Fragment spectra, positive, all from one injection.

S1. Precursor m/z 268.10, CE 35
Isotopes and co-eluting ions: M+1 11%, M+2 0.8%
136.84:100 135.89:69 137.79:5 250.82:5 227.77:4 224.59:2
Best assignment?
Best ion formula, uncertain: C10H14N5O4+. The call may need more than this one scan. Eluted at 1.6 min.

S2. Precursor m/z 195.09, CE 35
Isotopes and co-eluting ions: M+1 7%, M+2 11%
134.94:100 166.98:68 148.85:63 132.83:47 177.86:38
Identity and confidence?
Best ion formula, uncertain: C8H11N4O2+. The call may need more than this one scan. Eluted at 3.9 min.

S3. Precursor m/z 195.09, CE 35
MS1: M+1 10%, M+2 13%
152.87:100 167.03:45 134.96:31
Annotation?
Best ion formula, uncertain: C8H11N4O2+. The call may need more than this one scan. Eluted at 4.8 min.

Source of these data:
Study organism: Solanum lycopersicum
Acquired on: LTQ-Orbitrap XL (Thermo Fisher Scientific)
Run details: organism: Solanum lycopersicum; dev stage: stage 4 fruit; tissue: fruit; cultivar: Micro-Tom; ecotype: Micro-Tom
Project: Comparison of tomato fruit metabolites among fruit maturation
